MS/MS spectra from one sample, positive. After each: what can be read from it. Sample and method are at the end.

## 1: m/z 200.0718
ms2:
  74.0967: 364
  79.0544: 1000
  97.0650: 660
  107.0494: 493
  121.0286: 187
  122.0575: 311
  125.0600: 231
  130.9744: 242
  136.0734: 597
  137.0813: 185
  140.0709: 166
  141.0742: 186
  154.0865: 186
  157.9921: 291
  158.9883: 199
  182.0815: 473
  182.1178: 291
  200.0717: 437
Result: Small ions: 137.0813 C5H13O4+, 107.0494 C7H7O+, 79.0544 C6H7+. No confident formula. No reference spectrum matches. Energy setting: 30.

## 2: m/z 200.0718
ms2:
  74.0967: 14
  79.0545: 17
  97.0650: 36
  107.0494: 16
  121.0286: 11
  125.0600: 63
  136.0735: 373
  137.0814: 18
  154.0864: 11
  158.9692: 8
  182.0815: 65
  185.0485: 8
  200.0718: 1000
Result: No confident formula. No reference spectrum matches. Energy setting: 15.

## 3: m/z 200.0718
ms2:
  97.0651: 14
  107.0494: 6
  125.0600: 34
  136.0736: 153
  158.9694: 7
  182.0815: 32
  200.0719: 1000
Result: No confident formula. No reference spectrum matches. Energy setting: 10.

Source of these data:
Study organism: Homo sapiens
Title: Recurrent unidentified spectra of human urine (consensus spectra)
